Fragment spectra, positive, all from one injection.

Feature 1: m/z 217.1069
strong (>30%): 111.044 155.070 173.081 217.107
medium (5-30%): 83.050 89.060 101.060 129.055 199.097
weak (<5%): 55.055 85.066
Tentatively Lactone G (AA-DEG), O=C1CCCCC(=O)OCCOCCO1 (C10H16O5, [M+H]+). Estimated probability 0.62. tR 15.1 min.
Peak formulas, by exact mass: 83.050 C5H7O+ | 89.060 C4H9O2+ | 101.060 C5H9O2+ | 111.044 C6H7O2+ | 129.055 C6H9O3+ | 155.070 C8H11O3+ | 173.081 C8H13O4+ | 199.097 C10H15O4+ | 217.107 precursor
Ranked candidates for C10H16O5 [M+H]+: Lactone G (AA-DEG), O=C1CCCCC(=O)OCCOCCO1 0.62 | none of these 0.38

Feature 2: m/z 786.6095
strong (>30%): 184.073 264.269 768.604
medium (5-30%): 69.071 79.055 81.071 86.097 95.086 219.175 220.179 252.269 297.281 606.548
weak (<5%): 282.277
Mass differences fit H2O to 768.604, C6H12O6 to 606.548. Low-mass fragments fit 95.086 C7H11+, 86.097 C5H12N+, 81.071 C6H9+, 79.055 C6H7+, 69.071 C5H9+. Formula: undetermined. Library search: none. tR 15.2 min.

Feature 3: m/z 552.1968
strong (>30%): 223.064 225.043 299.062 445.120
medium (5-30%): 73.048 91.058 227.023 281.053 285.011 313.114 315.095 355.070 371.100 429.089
Likely siloxane background ion. Estimated probability 0.95. tR 15.4 min.

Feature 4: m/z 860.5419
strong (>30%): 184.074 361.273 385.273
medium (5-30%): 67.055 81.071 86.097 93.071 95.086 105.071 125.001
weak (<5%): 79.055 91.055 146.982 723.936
C48H79NO10P+; most likely C48H78NO10P as [M+H]+. No structure assigned. Likely class: Glycerophospholipids. Estimated probability 0.88. tR 15.5 min.
Peak formulas, by exact mass: 67.055 C5H7+ | 79.055 C6H7+ | 81.071 C6H9+ | 86.097 C5H12N+ | 93.071 C7H9+ | 95.086 C7H11+ | 105.071 C8H9+ | 125.001 C2H6O4P+ | 385.273 C18H42O6P+

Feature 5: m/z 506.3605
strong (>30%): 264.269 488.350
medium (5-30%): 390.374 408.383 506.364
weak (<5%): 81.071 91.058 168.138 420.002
Likely the lipid CerP 26:1;O2 (C26H52NO6P, [M+H]+). Estimated probability 0.81. tR 15.0 min.
Peak formulas, by exact mass: 264.269 C18H34N+ | 488.350 C26H51NO5P+ | 506.364 precursor

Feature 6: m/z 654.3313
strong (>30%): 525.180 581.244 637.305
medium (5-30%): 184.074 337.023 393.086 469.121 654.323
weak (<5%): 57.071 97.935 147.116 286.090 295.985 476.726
Tentative composition C33H54NO8P2+. tR 15.1 min.

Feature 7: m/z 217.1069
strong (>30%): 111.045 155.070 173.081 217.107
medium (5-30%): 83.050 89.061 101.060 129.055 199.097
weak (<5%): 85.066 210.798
Tentatively Lactone G (AA-DEG), O=C1CCCCC(=O)OCCOCCO1 (C10H16O5, [M+H]+). Estimated probability 0.62. tR 15.3 min.
Peak formulas, by exact mass: 83.050 C5H7O+ | 89.061 C4H9O2+ | 101.060 C5H9O2+ | 111.045 C6H7O2+ | 129.055 C6H9O3+ | 155.070 C8H11O3+ | 173.081 C8H13O4+ | 199.097 C10H15O4+ | 217.107 precursor
Ranked candidates for C10H16O5 [M+H]+: Lactone G (AA-DEG), O=C1CCCCC(=O)OCCOCCO1 0.62 | none of these 0.38

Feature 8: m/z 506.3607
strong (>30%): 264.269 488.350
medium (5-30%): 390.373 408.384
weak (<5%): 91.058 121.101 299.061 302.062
Likely the lipid CerP 26:1;O2 (C26H52NO6P, [M+H]+). Estimated probability 0.80. tR 15.2 min.
Peak formulas, by exact mass: 264.269 C18H34N+ | 408.384 C26H50NO2+ | 488.350 C26H51NO5P+

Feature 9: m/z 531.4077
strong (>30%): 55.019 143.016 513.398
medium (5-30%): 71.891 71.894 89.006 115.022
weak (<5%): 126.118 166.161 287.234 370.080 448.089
[M+H]+ of C30H58O5S; a weak lead is CCCCCCCCCCCCOC(=O)CCSCCC(=O)OCCCCCCC(O)CCCCC or something close to it. Estimated probability 0.60. tR 15.2 min.
Peak formulas, by exact mass: 55.019 C3H3O+ | 89.006 C3H5OS+ | 115.022 C5H7OS+ | 143.016 C6H7O2S+ | 513.398 C30H57O4S+
Ranked candidates for C30H58O5S [M+H]+: O=C(O)CCSCCC(=O)OCCCCCCCCCCCCCCCCCCCCCCCCO (in silico) 0.09 | CCCCCCCCCCCCOC(=O)CCSCCC(=O)OCCCCCCC(O)CCCCC 0.04 | CCCCCCCCCCCCOC(=O)CCSCCC(=O)OCC(O)CCCCCCCCCC (in silico) 0.03 | none of these 0.84

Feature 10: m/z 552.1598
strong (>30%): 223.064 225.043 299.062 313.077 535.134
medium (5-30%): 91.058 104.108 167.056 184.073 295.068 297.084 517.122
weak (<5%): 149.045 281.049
Likely siloxane background ion. Estimated probability 0.95. tR 15.1 min.

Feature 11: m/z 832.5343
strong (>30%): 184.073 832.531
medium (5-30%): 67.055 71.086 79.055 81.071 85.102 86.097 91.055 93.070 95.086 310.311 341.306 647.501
Low-mass fragments fit 95.086 C7H11+, 93.070 C7H9+, 91.055 C7H7+, 86.097 C5H12N+, 85.102 C6H13+, 81.071 C6H9+, 79.055 C6H7+, 71.086 C5H11+, 67.055 C5H7+. Formula: undetermined. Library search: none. tR 15.1 min.

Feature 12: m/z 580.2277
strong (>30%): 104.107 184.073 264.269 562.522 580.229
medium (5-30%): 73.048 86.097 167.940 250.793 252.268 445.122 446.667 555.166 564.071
Low-mass fragments fit 104.107 C5H14NO+, 86.097 C5H12N+. Formula: undetermined. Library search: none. tR 15.4 min.

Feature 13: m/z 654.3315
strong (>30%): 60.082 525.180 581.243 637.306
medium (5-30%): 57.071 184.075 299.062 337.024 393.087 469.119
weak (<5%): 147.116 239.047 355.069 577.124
Tentative composition C33H54NO8P2+. Estimated probability 0.78. tR 15.5 min.
Peak formulas, by exact mass: 57.071 C4H9+ | 239.047 C11H12O4P+ | 299.062 C13H17O4P2+ | 337.024 C11H15O8P2+ | 393.087 C15H23O8P2+ | 469.119 C21H27O8P2+ | 525.180 C25H35O8P2+ | 581.243 C29H43O8P2+ | 637.306 C33H51O8P2+

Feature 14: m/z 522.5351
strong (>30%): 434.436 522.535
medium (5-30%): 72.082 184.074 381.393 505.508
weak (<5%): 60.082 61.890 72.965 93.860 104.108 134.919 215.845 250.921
Ranked ion formulas (unconfirmed): C33H68N3O+ 0.77. Top candidate: [M+H]+ of C33H67N3O. If C33H68N3O+: fragments: 434.436 C29H56NO+, 104.108 C5H14NO+, 72.082 C4H10N+, 60.082 C3H10N+. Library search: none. tR 15.5 min.

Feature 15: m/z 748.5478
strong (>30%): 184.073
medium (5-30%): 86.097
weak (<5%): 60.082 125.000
C40H79NO9P+; most likely C40H78NO9P as [M+H]+. No structure assigned. Estimated probability 0.78. tR 15.5 min.
Peak formulas, by exact mass: 86.097 C5H12N+ | 125.000 C2H6O4P+

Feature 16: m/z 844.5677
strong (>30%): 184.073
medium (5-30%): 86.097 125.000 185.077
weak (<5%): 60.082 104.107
Tentative composition C43H84NNaO11P+. This ion alone may not settle the call. Estimated probability 0.66. tR 15.1 min.
Peak formulas, by exact mass: 60.082 C3H10N+ | 86.097 C5H12N+

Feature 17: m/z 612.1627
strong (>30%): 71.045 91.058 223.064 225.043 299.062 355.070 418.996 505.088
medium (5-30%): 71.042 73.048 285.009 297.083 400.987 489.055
Likely siloxane background ion. This scan alone may not settle the call. Estimated probability 0.93. tR 15.4 min.

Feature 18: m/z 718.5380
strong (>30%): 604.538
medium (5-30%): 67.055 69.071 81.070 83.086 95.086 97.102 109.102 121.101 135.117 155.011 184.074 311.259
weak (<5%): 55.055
Ion formula C39H77NO8P+; adduct and structure open. tR 15.4 min.

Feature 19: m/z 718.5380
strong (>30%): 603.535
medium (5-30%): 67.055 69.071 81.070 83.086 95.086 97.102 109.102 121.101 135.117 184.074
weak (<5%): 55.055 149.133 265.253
Ion formula C39H77NO8P+; adduct and structure open. tR 15.0 min.

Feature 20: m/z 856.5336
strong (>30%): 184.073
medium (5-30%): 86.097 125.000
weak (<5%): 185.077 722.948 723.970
Tentative composition C45H79NO12P+. This ion alone may not settle the call. Estimated probability 0.83. tR 15.5 min.
Peak formulas, by exact mass: 86.097 C5H12N+ | 125.000 C2H6O4P+

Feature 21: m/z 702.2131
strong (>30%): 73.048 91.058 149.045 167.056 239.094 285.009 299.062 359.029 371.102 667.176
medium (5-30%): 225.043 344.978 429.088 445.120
Likely siloxane background ion. This scan alone may not settle the call. Estimated probability 0.93. tR 15.3 min.

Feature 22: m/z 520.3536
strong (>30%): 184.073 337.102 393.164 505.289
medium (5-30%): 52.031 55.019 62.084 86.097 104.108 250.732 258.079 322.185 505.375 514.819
Low-mass fragments fit 104.108 C5H14NO+, 86.097 C5H12N+. Formula: undetermined. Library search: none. tR 15.3 min.

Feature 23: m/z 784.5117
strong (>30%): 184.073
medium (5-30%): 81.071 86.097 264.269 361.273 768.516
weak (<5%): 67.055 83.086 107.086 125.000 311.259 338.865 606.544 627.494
Tentatively the lipid PC 34:5;O2 (C42H74NO10P, [M+H]+). Estimated probability 0.59. tR 15.5 min.
Peak formulas, by exact mass: 81.071 C6H9+ | 86.097 C5H12N+ | 264.269 C18H34N+ | 627.494 C40H68O3P+

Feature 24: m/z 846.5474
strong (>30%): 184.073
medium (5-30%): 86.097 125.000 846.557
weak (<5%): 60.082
Tentatively the lipid PC 36:4;O4 (C44H80NO12P, [M+H]+). Estimated probability 0.51. tR 15.1 min.
Peak formulas, by exact mass: 86.097 C5H12N+ | 125.000 C2H6O4P+ | 846.557 precursor

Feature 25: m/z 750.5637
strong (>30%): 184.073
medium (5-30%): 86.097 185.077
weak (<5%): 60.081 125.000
Ion formula C40H81NO9P+; adduct and structure open. Estimated probability 1.00. tR 15.5 min.
Peak formulas, by exact mass: 86.097 C5H12N+ | 125.000 C2H6O4P+

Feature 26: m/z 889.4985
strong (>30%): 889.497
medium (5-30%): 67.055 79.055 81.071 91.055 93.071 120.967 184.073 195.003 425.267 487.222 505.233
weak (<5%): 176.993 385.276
Low-mass fragments fit 93.071 C7H9+, 91.055 C7H7+, 81.071 C6H9+, 79.055 C6H7+, 67.055 C5H7+. Formula: undetermined. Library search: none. tR 15.3 min.

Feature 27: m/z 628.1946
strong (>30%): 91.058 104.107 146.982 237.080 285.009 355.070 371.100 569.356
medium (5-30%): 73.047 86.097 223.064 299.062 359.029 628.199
Low-mass fragments fit 104.107 C5H14NO+, 86.097 C5H12N+. Formula: undetermined. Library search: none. tR 15.0 min.

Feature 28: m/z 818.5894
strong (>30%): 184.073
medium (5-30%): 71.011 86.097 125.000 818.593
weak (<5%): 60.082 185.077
Tentatively the lipid PC 36:2;O2 (C44H84NO10P, [M+H]+). Estimated probability 0.66. tR 15.2 min.
Peak formulas, by exact mass: 86.097 C5H12N+ | 125.000 C2H6O4P+ | 818.593 precursor

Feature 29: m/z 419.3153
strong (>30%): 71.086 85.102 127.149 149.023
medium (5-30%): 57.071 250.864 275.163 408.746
Likely Diisononyl phthalate, CC(C)CCCCCCOC(=O)c1ccccc1C(=O)OCCCCCCC(C)C or a close isomer (C26H42O4, [M+H]+). Likely class: Benzene and substituted derivatives. Estimated probability 0.74. tR 15.2 min.
Peak formulas, by exact mass: 57.071 C4H9+ | 71.086 C5H11+ | 85.102 C6H13+ | 127.149 C9H19+ | 149.023 C8H5O3+
Ranked candidates for C26H42O4 [M+H]+: Diisononyl phthalate, CC(C)CCCCCCOC(=O)c1ccccc1C(=O)OCCCCCCC(C)C 0.74 | Bis(3,5,5-trimethylhexyl) phthalate, CC(CCOC(=O)c1ccccc1C(=O)OCCC(C)CC(C)(C)C)CC(C)(C)C 0.08 | none of these 0.18

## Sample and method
Source: Mus musculus
Acquired on: Q Exactive
Preparation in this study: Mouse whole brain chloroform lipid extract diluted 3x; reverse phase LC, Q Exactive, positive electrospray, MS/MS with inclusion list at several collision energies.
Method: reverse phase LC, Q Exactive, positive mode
Extract: chloroform lipid extract, 3x diluted
Material: whole brain
Genotype: wild type
Data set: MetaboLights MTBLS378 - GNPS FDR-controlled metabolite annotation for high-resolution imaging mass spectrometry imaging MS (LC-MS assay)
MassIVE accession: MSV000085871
